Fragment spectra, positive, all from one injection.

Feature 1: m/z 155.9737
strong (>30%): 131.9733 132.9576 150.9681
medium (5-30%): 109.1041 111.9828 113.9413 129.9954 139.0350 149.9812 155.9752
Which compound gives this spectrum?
Likely inorganic or metal-containing ion. Retention time: 6.2 min.

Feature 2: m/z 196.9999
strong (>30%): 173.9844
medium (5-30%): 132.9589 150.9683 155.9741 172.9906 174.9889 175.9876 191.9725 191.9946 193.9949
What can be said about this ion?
Likely inorganic or metal-containing ion. Retention time: 6.3 min.

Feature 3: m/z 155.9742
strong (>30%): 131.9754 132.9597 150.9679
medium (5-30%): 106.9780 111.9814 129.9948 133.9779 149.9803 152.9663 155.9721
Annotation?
Likely inorganic or metal-containing ion. Retention time: 6.3 min.

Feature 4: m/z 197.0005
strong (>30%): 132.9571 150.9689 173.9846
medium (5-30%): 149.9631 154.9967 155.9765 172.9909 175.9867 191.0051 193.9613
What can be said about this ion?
Likely inorganic or metal-containing ion. Retention time: 6.3 min.

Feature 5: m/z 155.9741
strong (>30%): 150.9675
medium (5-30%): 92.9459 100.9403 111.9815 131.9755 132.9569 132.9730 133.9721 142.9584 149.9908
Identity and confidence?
Likely inorganic or metal-containing ion. Retention time: 6.3 min.

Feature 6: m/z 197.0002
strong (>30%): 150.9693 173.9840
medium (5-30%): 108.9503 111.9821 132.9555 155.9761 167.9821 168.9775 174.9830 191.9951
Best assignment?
Likely inorganic or metal-containing ion. Retention time: 6.3 min.

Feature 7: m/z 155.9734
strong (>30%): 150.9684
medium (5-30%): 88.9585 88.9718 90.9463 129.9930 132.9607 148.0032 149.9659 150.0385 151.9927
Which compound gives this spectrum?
Likely inorganic or metal-containing ion. Retention time: 6.3 min.

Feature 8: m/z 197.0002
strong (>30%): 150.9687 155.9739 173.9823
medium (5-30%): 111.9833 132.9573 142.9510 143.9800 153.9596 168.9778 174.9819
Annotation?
Likely inorganic or metal-containing ion. Retention time: 6.4 min.

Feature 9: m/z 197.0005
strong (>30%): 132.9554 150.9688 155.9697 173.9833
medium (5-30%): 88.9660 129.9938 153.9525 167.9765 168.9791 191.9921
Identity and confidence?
Likely inorganic or metal-containing ion. Retention time: 6.4 min.

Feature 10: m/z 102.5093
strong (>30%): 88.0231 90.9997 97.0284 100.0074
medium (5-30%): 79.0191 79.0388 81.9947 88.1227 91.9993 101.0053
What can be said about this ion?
No annotation. Retention time: 6.5 min.

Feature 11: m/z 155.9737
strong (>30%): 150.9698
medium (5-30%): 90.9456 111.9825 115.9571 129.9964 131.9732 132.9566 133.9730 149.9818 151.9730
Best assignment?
Likely inorganic or metal-containing ion. Retention time: 6.5 min.

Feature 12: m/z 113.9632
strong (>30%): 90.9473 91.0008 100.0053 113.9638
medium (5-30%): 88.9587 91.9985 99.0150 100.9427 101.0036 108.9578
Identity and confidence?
Likely inorganic or metal-containing ion. A better scan would help confirm this. Retention time: 6.7 min.

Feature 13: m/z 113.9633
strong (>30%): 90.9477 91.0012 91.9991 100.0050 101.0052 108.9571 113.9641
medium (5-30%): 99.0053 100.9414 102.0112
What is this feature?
Likely inorganic or metal-containing ion. A better scan would help confirm this. Retention time: 6.7 min.

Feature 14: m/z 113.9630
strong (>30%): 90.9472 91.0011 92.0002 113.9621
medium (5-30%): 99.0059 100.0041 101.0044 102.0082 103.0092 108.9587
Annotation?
Likely inorganic or metal-containing ion. A better scan would help confirm this. Retention time: 6.8 min.

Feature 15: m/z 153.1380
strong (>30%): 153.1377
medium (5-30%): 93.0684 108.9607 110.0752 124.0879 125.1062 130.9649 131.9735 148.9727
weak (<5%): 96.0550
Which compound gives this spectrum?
Best ion formula, uncertain: C9H17N2+. Retention time: 6.8 min.

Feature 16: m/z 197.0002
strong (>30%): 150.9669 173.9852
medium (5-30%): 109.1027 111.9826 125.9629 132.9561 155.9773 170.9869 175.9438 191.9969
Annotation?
Likely inorganic or metal-containing ion. Retention time: 6.8 min.

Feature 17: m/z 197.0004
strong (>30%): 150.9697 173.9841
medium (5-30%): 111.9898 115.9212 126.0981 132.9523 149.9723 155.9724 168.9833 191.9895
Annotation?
Likely inorganic or metal-containing ion. A better scan would help confirm this. Retention time: 6.8 min.

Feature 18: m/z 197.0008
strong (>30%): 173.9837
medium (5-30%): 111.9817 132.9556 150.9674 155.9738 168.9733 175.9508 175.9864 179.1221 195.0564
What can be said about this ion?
Likely inorganic or metal-containing ion. A better scan would help confirm this. Retention time: 6.9 min.

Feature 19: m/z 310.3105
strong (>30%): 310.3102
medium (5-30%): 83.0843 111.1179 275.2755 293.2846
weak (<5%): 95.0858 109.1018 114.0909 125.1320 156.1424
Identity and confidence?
A weak lead: FA 20:1 amide, C20H39NO, [M+H]+. Retention time: 6.9 min.
Fragment ions: 83.0843 C6H11+; 95.0858 C7H11+; 109.1018 C8H13+; 114.0909 C6H12NO+; 125.1320 C9H17+; 293.2846 C20H37O+ loss of NH3; 310.3102 C20H40NO+ (precursor)

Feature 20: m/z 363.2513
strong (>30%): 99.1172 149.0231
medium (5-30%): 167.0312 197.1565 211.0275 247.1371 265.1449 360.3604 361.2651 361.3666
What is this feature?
Composition C22H35O4+; not identified further. Likely class: Benzene and substituted derivatives. A better scan would help confirm this. Retention time: 7.0 min.
Fragment ions: 99.1172 C7H15+; 149.0231 C8H5O3+
Ranked candidates for C22H34O4 [M+H]+: Diheptyl phthalate, CCCCCCCOC(=O)c1ccccc1C(=O)OCCCCCCC (23%); Diisoheptyl phthalate, CC(C)CCCCOC(=O)c1ccccc1C(=O)OCCCCC(C)C (11%); bis(5-methylhexan-2-yl) benzene-1,2-dicarboxylate, CC(C)CCC(C)OC(=O)c1ccccc1C(=O)OC(C)CCC(C)C (5%); not listed (61%)

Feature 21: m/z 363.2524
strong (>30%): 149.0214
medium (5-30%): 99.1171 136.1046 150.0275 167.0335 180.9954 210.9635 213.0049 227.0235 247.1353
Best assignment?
Ion C22H35O4+, likely [M+H]+ of C22H34O4; structure open. Some main peaks are unassigned, so the spectrum may be mixed. Retention time: 7.0 min.

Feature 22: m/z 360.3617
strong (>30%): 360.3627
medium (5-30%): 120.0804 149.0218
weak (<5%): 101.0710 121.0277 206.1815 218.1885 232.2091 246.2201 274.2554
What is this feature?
Best ion formula, uncertain: C25H46N+. Retention time: 7.1 min.

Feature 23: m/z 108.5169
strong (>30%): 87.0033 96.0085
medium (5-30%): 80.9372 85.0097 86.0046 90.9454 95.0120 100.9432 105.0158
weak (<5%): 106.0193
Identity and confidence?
No annotation. Retention time: 7.1 min.

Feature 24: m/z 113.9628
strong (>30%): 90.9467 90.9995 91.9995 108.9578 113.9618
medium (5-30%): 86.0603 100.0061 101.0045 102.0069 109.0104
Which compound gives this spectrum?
Likely inorganic or metal-containing ion. A better scan would help confirm this. Retention time: 7.1 min.

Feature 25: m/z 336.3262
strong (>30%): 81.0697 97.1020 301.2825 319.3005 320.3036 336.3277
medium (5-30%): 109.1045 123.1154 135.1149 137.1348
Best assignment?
Unknown. Retention time: 7.1 min.

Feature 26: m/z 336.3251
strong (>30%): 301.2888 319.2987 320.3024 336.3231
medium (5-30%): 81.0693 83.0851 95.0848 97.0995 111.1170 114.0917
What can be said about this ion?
A weak lead: FA 22:2 amide, C22H41NO, [M+H]+. Retention time: 7.1 min.
Fragment ions: 81.0693 C6H9+; 83.0851 C6H11+; 95.0848 C7H11+; 111.1170 C8H15+; 114.0917 C6H12NO+; 301.2888 C22H37+ loss of H2O + NH3; 319.2987 C22H39O+ loss of NH3; 336.3231 C22H42NO+ (precursor)

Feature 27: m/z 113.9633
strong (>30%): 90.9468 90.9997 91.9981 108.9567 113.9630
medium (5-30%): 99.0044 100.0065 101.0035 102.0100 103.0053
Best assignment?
Likely inorganic or metal-containing ion. A better scan would help confirm this. Retention time: 7.2 min.

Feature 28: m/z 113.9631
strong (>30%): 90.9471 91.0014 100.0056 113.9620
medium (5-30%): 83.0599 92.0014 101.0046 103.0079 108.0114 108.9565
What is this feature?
Likely inorganic or metal-containing ion. A better scan would help confirm this. Retention time: 7.2 min.

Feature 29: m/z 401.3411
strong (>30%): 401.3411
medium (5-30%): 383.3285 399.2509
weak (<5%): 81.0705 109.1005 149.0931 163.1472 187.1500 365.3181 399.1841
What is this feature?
Composition C27H45O2+; not identified further. Retention time: 7.3 min.

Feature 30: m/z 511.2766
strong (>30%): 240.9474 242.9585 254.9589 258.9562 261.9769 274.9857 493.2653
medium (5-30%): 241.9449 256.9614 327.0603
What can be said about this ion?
Mass differences fit H2O to 493.2653. Retention time: 7.3 min.

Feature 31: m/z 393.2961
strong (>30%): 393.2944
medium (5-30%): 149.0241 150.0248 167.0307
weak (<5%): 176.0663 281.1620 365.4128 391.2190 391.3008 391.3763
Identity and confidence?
Best ion formula, uncertain: C22H42NaO4+. A better scan would help confirm this. Retention time: 7.6 min.

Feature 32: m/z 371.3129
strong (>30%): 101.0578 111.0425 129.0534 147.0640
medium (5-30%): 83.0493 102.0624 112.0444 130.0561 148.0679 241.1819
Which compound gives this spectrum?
[M+H]+ of C22H42O4, probably Di(2-ethylhexyl) adipate, CCCCC(CC)COC(=O)CCCCC(=O)OCC(CC)CCCC. Retention time: 7.7 min.
Fragment ions: 83.0493 C5H7O+; 129.0534 C6H9O3+; 147.0640 C6H11O4+
Ranked candidates for C22H42O4 [M+H]+: Di(2-ethylhexyl) adipate, CCCCC(CC)COC(=O)CCCCC(=O)OCC(CC)CCCC (83%); not listed (17%)

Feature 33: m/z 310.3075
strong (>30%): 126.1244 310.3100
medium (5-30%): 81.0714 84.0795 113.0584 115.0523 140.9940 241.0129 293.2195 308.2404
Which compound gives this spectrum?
Unassigned. Retention time: 8.0 min.

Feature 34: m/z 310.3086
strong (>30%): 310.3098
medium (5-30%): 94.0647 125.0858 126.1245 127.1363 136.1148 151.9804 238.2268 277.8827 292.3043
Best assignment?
Best ion formula, uncertain: C20H40NO+. A better scan would help confirm this. Retention time: 8.1 min.

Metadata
Mass spectrometer: maXis
Study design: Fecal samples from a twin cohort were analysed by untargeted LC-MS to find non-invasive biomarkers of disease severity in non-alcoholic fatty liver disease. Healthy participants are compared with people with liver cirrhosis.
Sample metadata: run type: blank; method: reverse phase C18, ESI positive, maXis II
Data set: twin study
